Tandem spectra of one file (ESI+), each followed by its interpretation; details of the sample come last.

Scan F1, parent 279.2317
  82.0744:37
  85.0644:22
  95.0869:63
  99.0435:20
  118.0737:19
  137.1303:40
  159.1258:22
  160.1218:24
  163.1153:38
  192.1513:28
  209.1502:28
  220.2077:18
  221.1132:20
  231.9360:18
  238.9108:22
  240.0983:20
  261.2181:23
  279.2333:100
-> Tentative composition C18H31O2+. RT 357 s.

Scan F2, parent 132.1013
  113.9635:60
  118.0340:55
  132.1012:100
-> Tentative composition C6H14NO2+. This scan alone may not settle the call. RT 360 s.

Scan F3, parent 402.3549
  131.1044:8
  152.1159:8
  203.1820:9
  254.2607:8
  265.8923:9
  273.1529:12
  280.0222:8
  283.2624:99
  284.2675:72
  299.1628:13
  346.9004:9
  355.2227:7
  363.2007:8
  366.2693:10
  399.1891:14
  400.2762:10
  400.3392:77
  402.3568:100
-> Ion formula C23H48NO4+; adduct and structure open. This scan alone may not settle the call. RT 367 s.

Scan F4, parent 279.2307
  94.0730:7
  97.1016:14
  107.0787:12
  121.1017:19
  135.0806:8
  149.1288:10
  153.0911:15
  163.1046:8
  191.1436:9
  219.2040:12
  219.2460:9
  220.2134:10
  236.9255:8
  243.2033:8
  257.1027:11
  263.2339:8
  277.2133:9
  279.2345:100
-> Tentative composition C18H31O2+. This scan alone may not settle the call. RT 372 s.

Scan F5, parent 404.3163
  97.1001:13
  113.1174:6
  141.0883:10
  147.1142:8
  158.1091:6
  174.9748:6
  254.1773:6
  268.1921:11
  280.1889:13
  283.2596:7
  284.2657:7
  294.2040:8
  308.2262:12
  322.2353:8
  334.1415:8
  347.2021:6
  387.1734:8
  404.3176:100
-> Tentative composition C25H42NO3+. RT 377 s.

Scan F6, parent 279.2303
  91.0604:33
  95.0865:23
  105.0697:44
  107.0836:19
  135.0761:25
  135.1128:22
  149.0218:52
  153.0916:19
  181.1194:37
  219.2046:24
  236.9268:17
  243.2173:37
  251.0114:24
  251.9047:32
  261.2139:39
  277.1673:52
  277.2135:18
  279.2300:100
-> Tentative composition C18H31O2+. This scan alone may not settle the call. Some main peaks are unassigned, so the spectrum may be mixed. RT 380 s.

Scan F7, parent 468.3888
  89.0607:8
  133.0849:15
  177.1114:4
  257.2491:5 "C16H33O2+"
  283.1735:10 "C12H27O7+"
  451.3617:100 "C24H51O7+ (loss of NH3)"
  452.3643:22
  453.3704:4
  468.3893:44
-> [M+NH4]+ of C24H50O7; probably Hexaethylene glycol monododecyl ether, CCCCCCCCCCCCOCCOCCOCCOCCOCCOCCO or a near isomer. Likely class: Organooxygen compounds. Confidence 0.70. RT 399 s.
Possible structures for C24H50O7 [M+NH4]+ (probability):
  Hexaethylene glycol monododecyl ether, CCCCCCCCCCCCOCCOCCOCCOCCOCCOCCO 0.70
  other 0.30

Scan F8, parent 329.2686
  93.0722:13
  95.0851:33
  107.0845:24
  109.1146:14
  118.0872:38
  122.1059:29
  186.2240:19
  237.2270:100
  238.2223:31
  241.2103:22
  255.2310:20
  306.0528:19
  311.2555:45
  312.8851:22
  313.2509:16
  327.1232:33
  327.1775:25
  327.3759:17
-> Tentative composition C19H37O4+. Some main peaks are unassigned, so the spectrum may be mixed. RT 404 s.

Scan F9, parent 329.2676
  93.0701:7 "C7H9+"
  95.0873:9 "C7H11+"
  97.0630:6 "C6H9O+"
  97.0979:10
  103.0379:7 "C4H7O3+"
  111.1187:6 "C8H15+"
  135.1180:28 "C10H15+"
  137.1343:10 "C10H17+"
  163.1566:6
  219.2104:67 "C16H27+"
  220.2124:14
  237.2225:100 "C16H29O+ (loss of C3H8O3)"
  238.2250:15
  255.2308:26 "C16H31O2+ (loss of C3H6O2)"
  311.2586:40 "C19H35O3+ (loss of H2O)"
  312.2621:21
  327.3759:6
  329.2634:43
-> Probably MG 16:1, C19H36O4, as [M+H]+. Confidence 0.77. RT 406 s.

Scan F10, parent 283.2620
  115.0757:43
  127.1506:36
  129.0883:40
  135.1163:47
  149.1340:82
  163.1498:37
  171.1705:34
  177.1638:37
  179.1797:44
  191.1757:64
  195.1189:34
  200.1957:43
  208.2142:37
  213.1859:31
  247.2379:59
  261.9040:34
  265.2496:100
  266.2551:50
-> Losses from the precursor: H2O to 265.2496. RT 463 s.

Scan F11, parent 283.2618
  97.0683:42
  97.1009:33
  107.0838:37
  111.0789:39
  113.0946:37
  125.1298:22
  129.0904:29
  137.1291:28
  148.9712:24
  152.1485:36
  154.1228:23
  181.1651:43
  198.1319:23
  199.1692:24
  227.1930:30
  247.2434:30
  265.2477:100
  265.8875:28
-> Likely formula C18H34O2 ([M+H]+, ion C18H35O2+). Some main peaks are unassigned, so the spectrum may be mixed. RT 466 s.

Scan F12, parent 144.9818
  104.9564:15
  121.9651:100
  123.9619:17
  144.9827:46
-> Tentative composition C2H7ClO3P+. Some main peaks are unassigned, so the spectrum may be mixed. RT 505 s.

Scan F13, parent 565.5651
  281.2937:7 "C18H37N2+"
  282.2813:81 "C18H36NO+"
  283.2793:22
  284.2917:7 "C18H38NO+"
  299.3051:28 "C18H39N2O+"
  310.3109:100 "C20H40NO+"
  310.3492:9 "C21H44N+"
  311.3125:25
  312.3058:6
  327.3275:13 "C21H43O2+"
  470.2785:6
  474.7328:8
  512.6948:10
  518.0184:7
  548.9706:7
  562.3700:12
  564.0104:7
  565.5663:85 "C36H73N2O2+ (precursor)"
-> [M+H]+ of C36H72N2O2; probably N-[2-(hexadecanoylamino)ethyl]octadecanamide, CCCCCCCCCCCCCCCCCC(=O)NCCNC(=O)CCCCCCCCCCCCCCC or a near isomer. Likely class: Fatty Acyls. This scan alone may not settle the call. Confidence 0.74. RT 516 s.
Possible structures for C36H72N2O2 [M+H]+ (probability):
  N-[2-(hexadecanoylamino)ethyl]octadecanamide, CCCCCCCCCCCCCCCCCC(=O)NCCNC(=O)CCCCCCCCCCCCCCC 0.74
  other 0.26

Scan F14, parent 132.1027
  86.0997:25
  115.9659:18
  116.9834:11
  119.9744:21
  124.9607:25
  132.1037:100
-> Tentative composition C6H14NO2+. RT 518 s.

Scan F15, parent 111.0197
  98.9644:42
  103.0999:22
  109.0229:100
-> Tentative composition C2H8O3P+. This scan alone may not settle the call. RT 520 s.

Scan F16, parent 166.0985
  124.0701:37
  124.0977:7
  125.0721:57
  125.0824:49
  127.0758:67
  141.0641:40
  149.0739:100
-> Tentative composition C8H12N3O+. This scan alone may not settle the call. RT 525 s.

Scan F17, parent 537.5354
  281.2946:18 "C18H37N2+"
  282.2771:100 "C18H36NO+"
  283.2796:24
  299.3052:21 "C18H39N2O+"
  537.5352:94 "C34H69N2O2+ (precursor)"
-> Tentatively N-[2-(hexadecanoylamino)ethyl]hexadecanamide, CCCCCCCCCCCCCCCC(=O)NCCNC(=O)CCCCCCCCCCCCCCC or a related isomer (C34H68N2O2, [M+H]+). Likely class: Fatty Acyls. Confidence 0.67. RT 533 s.
Possible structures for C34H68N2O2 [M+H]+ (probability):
  N-[2-(hexadecanoylamino)ethyl]hexadecanamide, CCCCCCCCCCCCCCCC(=O)NCCNC(=O)CCCCCCCCCCCCCCC 0.67
  other 0.33

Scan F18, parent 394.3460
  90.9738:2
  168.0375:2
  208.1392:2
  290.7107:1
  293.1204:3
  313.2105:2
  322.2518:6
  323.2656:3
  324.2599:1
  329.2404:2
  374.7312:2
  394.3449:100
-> Tentative composition C28H44N+. This scan alone may not settle the call. RT 539 s.

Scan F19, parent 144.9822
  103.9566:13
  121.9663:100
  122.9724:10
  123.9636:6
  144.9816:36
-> Tentative composition C5H2N2NaS+. This scan alone may not settle the call. Some main peaks are unassigned, so the spectrum may be mixed. RT 551 s.

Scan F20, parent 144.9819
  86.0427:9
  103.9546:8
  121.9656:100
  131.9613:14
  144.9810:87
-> Reads as inorganic or metal-containing ion. Confidence 0.80. RT 553 s.

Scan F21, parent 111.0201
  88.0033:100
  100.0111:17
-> Tentative composition C2H8O3P+. This scan alone may not settle the call. RT 556 s.

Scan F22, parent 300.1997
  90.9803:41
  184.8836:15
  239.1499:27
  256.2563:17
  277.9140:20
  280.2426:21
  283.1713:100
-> Tentative composition C19H26NO2+. This scan alone may not settle the call. RT 567 s.

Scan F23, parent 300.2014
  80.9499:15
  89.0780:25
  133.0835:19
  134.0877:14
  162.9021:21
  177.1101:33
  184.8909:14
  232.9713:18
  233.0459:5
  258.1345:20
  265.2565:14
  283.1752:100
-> Ion formula C12H30NO7+; adduct and structure open. This scan alone may not settle the call. Some main peaks are unassigned, so the spectrum may be mixed. RT 573 s.

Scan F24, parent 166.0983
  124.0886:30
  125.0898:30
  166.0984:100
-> Ion formula C8H12N3O+; adduct and structure open. This scan alone may not settle the call. RT 578 s.

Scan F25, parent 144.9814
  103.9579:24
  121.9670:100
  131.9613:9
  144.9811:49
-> Reads as inorganic or metal-containing ion. Confidence 0.80. RT 587 s.

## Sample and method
Organism: Homo sapiens
Acquired on: maXis
Extract: ethanol-water 1:1
Clinical group: healthy
Material: facial skin swab
Method: C18 reverse phase, ESI positive, maXis
Title: Shiseido skin samples
Keywords: skin, beauty products
